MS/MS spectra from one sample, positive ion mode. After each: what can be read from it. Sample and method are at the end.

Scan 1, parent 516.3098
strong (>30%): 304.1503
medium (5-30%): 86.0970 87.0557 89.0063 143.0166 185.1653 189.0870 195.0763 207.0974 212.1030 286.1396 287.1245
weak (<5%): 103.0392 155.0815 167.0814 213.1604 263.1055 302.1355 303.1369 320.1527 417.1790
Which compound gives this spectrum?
Low-mass fragments fit 87.0557 C3H7N2O+, 86.0970 C5H12N+. Possible markers: 86.0970 (leucine or isoleucine immonium). Candidate ion formulas, none certain: C25H46N3O6S+ 0.33. Retention 69 s.

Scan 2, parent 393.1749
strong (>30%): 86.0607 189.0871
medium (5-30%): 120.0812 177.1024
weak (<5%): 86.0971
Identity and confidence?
Low-mass fragments fit 120.0812 C8H10N+, 86.0607 C4H8NO+. Possible markers: 120.0812 (phenylalanine immonium). Retention 69 s.

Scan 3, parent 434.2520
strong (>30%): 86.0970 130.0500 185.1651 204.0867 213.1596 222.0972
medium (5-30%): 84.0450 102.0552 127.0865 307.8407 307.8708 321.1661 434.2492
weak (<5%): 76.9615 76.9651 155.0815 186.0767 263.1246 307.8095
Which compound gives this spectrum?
Low-mass fragments fit 130.0500 C5H8NO3+, 127.0865 C6H11N2O+, 102.0552 C4H8NO2+, 86.0970 C5H12N+, 84.0450 C4H6NO+. Possible markers: 86.0970 (leucine or isoleucine immonium). Retention 70 s.

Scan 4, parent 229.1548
strong (>30%): 86.0970 [C5H12N+] 116.0709 [C5H10NO2+]
medium (5-30%): 229.1547 [C11H21N2O3+ (precursor)]
Which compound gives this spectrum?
C11H21N2O3+; most likely C11H20N2O3 as [M+H]+. No structure assigned. Likely class: Carboxylic acids and derivatives. Retention 70 s.
Chance of each structure for C11H20N2O3 [M+H]+: H-Ile-Pro-OH, CCC(C)C(N)C(=O)N1CCCC1C(=O)O 0.29 | Leucylproline, CC(C)CC(N)C(=O)N1CCCC1C(=O)O 0.17 | none of these 0.54

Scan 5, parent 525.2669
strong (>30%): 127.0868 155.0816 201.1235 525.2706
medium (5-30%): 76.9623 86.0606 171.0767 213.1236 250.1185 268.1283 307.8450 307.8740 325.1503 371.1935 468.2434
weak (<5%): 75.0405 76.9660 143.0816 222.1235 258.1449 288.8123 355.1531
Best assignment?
Low-mass fragments fit 171.0767 C7H11N2O3+, 155.0816 C7H11N2O2+, 127.0868 C6H11N2O+, 86.0606 C4H8NO+. Candidate ion formulas, none certain: C23H37N6O8+ 0.09. Retention 72 s.

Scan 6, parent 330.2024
strong (>30%): 86.0970 [C5H12N+] 116.0709 [C5H10NO2+] 217.1184 [C9H17N2O4+]
medium (5-30%): 120.0811 [C8H10N+] 142.1227 [C8H16NO+] 177.1024 [C10H13N2O+] 183.1494 [C10H19N2O+] 187.1443 [C9H19N2O2+] 199.1083 [C9H15N2O3+] 211.1447 [C11H19N2O2+] 215.1391 [C10H19N2O3+] 227.1029 [C10H15N2O4+] 312.1905 330.2024 [C15H28N3O5+ (precursor)]
weak (<5%): 84.0815 86.0605 [C4H8NO+] 120.0657 127.0865 129.1024 152.1072 [C9H14NO+] 244.1660 [C11H22N3O3+ (loss of C4H6O2)] 301.1870
Which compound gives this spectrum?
[M+H]+ of C15H27N3O5; a weak lead is Ile-Thr-Pro, CCC(C)C(N)C(=O)NC(C(=O)N1CCCC1C(=O)O)C(C)O or something close to it. Retention 73 s.
Chance of each structure for C15H27N3O5 [M+H]+: Ile-Thr-Pro, CCC(C)C(N)C(=O)NC(C(=O)N1CCCC1C(=O)O)C(C)O 0.25 | Leu-Thr-Pro, CC(C)CC(N)C(=O)NC(C(=O)N1CCCC1C(=O)O)C(C)O 0.13 | none of these 0.62

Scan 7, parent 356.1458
strong (>30%): 84.0450 [C4H6NO+] 102.0554 [C4H8NO2+] 148.0605 [C5H10NO4+] 181.0972 [C9H13N2O2+] 209.0923 [C10H13N2O3+]
medium (5-30%): 86.0972 [C5H12N+] 130.0501 [C5H8NO3+] 338.1358 [C15H20N3O6+ (loss of H2O)]
weak (<5%): 120.0885 245.1141 [C10H17N2O5+]
Best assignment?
C15H22N3O7+; most likely C15H21N3O7 as [M+H]+. No structure assigned. Retention 74 s.
Chance of each structure: O=C(O)CCC(NC(=O)C1CCCN1C(=O)C1CCC(=O)N1)C(=O)O as [M+H]+ (in silico) 0.18 | Glu-Pro-Glu, NC(CCC(=O)O)C(=O)N1CCCC1C(=O)NC(CCC(=O)O)C(=O)O as [M+H-H2O]+ 0.04 | none of these 0.78

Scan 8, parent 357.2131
strong (>30%): 127.0869 [C6H11N2O+] 155.0816 [C7H11N2O2+] 187.1078 [C8H15N2O3+] 201.1235 [C9H17N2O3+]
medium (5-30%): 86.0970 [C5H12N+] 244.1294 [C10H18N3O4+] 258.1450 [C11H20N3O4+ (loss of C5H9NO)] 357.2144 [C16H29N4O5+ (precursor)]
weak (<5%): 84.0450 181.0976 182.1005 183.1493 210.0956 226.1181
Annotation?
Best ion formula, uncertain: C16H29N4O5+. This spectrum alone may not be enough to confirm it. Retention 76 s.
Chance of each structure for C16H28N4O5 [M+H]+: CC(C)CC(N)C(=O)NCC(=O)N1CCCC1C(=O)NC(C)C(=O)O (in silico) 0.07 | CCC(C)C(N)C(=O)NCC(=O)N1CCCC1C(=O)NC(C)C(=O)O (in silico) 0.06 | none of these 0.87

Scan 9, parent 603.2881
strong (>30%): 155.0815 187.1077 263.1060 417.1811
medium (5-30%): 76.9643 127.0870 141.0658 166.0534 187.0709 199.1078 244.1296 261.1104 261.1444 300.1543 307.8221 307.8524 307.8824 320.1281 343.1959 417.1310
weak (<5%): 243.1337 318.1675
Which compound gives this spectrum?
Low-mass fragments fit 155.0815 C7H11N2O2+, 141.0658 C6H9N2O2+, 127.0870 C6H11N2O+. Retention 78 s.

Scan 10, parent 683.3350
strong (>30%): 527.2462 [C22H35N6O9+] 683.3366 [C29H47N8O11+ (precursor)]
medium (5-30%): 86.0604 [C4H8NO+] 127.0867 [C6H11N2O+] 142.0501 [C6H8NO3+] 155.0817 [C7H11N2O2+] 171.0764 [C7H11N2O3+] 176.8231 185.0921 [C8H13N2O3+] 211.1075 [C10H15N2O3+] 260.1233 [C8H16N6O4+•] 268.1291 [C12H18N3O4+] 316.1437 355.1615 424.2145 430.1927 441.5048 497.1797 525.2687 [C23H37N6O8+] 527.1683 584.2642
weak (<5%): 289.2365
What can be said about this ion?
C29H47N8O11+; most likely C29H46N8O11 as [M+H]+. No structure assigned. Retention 78 s.

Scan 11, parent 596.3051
strong (>30%): 127.0870 [C6H11N2O+] 155.0815 [C7H11N2O2+] 189.0871 [C7H13N2O4+] 286.1395 [C12H20N3O5+] 596.3022 [C26H42N7O9+ (precursor)]
medium (5-30%): 76.9581 76.9618 76.9655 86.0609 [C4H8NO+] 169.1340 [C9H17N2O+] 211.1084 [C10H15N2O3+] 212.1040 [C9H14N3O3+] 236.1404 [C12H18N3O2+] 307.8130 307.8443 307.8731 311.1689 [C9H23N6O6+] 343.1616 [C14H23N4O6+] 380.2307 [C18H30N5O4+] 408.2241 440.2142 [C19H30N5O7+] 573.1221
What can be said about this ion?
C26H42N7O9+; most likely C26H41N7O9 as [M+H]+. No structure assigned. Retention 79 s.
Chance of each structure for C26H41N7O9 [M+H]+: CC(C)C(NC(=O)C1CCCN1C(=O)CN)C(=O)NCC(=O)N1CCCC1C(=O)N1CC(O)CC1C(=O)NCC(=O)O (in silico) 0.13 | none of these 0.87

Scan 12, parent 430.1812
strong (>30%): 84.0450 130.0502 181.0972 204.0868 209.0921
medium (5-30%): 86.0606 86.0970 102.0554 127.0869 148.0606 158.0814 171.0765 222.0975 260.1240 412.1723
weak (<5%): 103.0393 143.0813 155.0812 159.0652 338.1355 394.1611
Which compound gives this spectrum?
Neutral losses: H2O to 412.1723. Low-mass fragments fit 171.0765 C7H11N2O3+, 158.0814 C7H12NO3+, 148.0606 C5H10NO4+, 130.0502 C5H8NO3+, 127.0869 C6H11N2O+, 102.0554 C4H8NO2+, 86.0970 C5H12N+, 86.0606 C4H8NO+, 84.0450 C4H6NO+. Possible markers: 84.0450 (glutamate or glutamine fragment). Candidate ion formulas, none certain: C18H28N3O9+ 0.13. Retention 79 s.

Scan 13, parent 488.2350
strong (>30%): 86.0607 [C4H8NO+] 171.0765 [C7H11N2O3+] 318.1298 [C12H20N3O7+]
medium (5-30%): 86.0970 [C5H12N+] 143.0817 [C6H11N2O2+] 143.1178 [C7H15N2O+] 205.0818 [C7H13N2O5+] 244.1292 [C10H18N3O4+] 341.1822
weak (<5%): 120.0812 [C8H10N+] 148.0609 [C5H10NO4+] 189.0870 [C7H13N2O4+] 217.1341 [C13H17N2O+] 300.1191
Best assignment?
[M+H]+ of C20H33N5O9; a weak lead is CC(C)CC(NC(=O)CN)C(=O)N1CC(O)CC1C(=O)NCC(=O)NC(CCC(=O)O)C(=O)O or something close to it. Retention 81 s.
Chance of each structure for C20H33N5O9 [M+H]+: CC(C)CC(NC(=O)CN)C(=O)N1CC(O)CC1C(=O)NCC(=O)NC(CCC(=O)O)C(=O)O 0.41 | CCC(C)C(NC(=O)CN)C(=O)N1CC(O)CC1C(=O)NCC(=O)NC(CCC(=O)O)C(=O)O (in silico) 0.04 | none of these 0.55

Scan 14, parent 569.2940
strong (>30%): 127.0868 [C6H11N2O+] 132.0657 [C5H10NO3+] 143.0816 [C6H11N2O2+] 155.0815 [C7H11N2O2+] 171.0765 [C7H11N2O3+] 245.1132 [C10H17N2O5+] 569.2947 [C25H41N6O9+ (precursor)]
medium (5-30%): 86.0606 [C4H8NO+] 86.0970 [C5H12N+] 183.1489 [C10H19N2O+] 250.1550 [C13H20N3O2+] 268.1654 [C13H22N3O3+] 302.1345 [C12H20N3O6+] 325.1860 [C14H29O8+]
weak (<5%): 212.1028 240.1709 297.1926
Annotation?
Best ion formula, uncertain: C25H41N6O9+. Retention 83 s.
Chance of each structure for C25H40N6O9 [M+H]+: CC(C)CC(NC(=O)C1CCCN1C(=O)CN)C(=O)NCC(=O)N1CC(O)CC1C(=O)N1CC(O)CC1C(=O)O (in silico) 0.14 | none of these 0.86

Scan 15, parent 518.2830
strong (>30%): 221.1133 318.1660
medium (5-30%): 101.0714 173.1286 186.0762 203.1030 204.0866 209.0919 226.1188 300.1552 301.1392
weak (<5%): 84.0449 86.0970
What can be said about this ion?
Low-mass fragments fit 173.1286 C8H17N2O2+, 101.0714 C4H9N2O+. Retention 84 s.

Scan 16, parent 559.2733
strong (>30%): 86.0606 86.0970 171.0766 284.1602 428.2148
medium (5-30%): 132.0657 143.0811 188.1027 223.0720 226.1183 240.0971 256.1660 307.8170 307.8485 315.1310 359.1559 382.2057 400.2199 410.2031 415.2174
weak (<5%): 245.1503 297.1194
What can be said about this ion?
Low-mass fragments fit 171.0766 C7H11N2O3+, 132.0657 C5H10NO3+, 86.0970 C5H12N+, 86.0606 C4H8NO+. Possible markers: 86.0970 (leucine or isoleucine immonium). Retention 85 s.

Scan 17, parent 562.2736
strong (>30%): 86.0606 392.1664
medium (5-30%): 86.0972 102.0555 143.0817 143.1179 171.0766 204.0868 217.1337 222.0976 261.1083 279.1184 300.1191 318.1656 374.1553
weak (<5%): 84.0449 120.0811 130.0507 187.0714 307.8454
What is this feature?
Low-mass fragments fit 171.0766 C7H11N2O3+, 143.1179 C7H15N2O+, 143.0817 C6H11N2O2+, 102.0555 C4H8NO2+, 86.0606 C4H8NO+. Retention 86 s.

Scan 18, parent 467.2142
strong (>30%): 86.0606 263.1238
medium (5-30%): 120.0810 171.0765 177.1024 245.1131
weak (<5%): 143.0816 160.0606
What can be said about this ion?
Low-mass fragments fit 171.0765 C7H11N2O3+, 120.0810 C8H10N+, 86.0606 C4H8NO+. Candidate ion formulas, none certain: C21H31N4O8+ 0.41. Retention 88 s.

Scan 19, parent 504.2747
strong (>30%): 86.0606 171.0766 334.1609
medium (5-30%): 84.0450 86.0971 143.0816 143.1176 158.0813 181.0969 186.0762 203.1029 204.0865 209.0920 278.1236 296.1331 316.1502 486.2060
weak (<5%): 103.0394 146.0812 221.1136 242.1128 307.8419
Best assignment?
Low-mass fragments fit 171.0766 C7H11N2O3+, 158.0813 C7H12NO3+, 143.0816 C6H11N2O2+, 86.0606 C4H8NO+, 84.0450 C4H6NO+. Retention 89 s.

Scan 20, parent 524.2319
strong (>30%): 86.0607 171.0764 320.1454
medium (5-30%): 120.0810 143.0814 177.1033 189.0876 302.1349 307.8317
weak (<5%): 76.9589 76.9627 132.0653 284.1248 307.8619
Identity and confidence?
Low-mass fragments fit 171.0764 C7H11N2O3+, 143.0814 C6H11N2O2+, 120.0810 C8H10N+, 86.0607 C4H8NO+. Retention 90 s.

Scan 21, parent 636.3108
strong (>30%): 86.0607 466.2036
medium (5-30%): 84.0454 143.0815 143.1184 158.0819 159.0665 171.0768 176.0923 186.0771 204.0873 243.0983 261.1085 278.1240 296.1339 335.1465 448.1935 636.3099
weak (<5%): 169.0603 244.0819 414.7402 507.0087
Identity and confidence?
Low-mass fragments fit 171.0768 C7H11N2O3+, 159.0665 C8H7N4+, 158.0819 C7H12NO3+, 143.1184 C7H15N2O+, 143.0815 C6H11N2O2+. Retention 90 s.

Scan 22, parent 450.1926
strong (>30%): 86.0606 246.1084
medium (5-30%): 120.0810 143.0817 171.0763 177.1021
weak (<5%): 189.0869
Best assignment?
Low-mass fragments fit 171.0763 C7H11N2O3+, 143.0817 C6H11N2O2+, 120.0810 C8H10N+, 86.0606 C4H8NO+. Retention 90 s.

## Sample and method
Sample origin: Pseudomonas sp.
MS platform: Q-Exactive
Strain: SBMP6
Data set: Non-targted MS/MS Natural Product Screening of Pseudomonas strains
Repository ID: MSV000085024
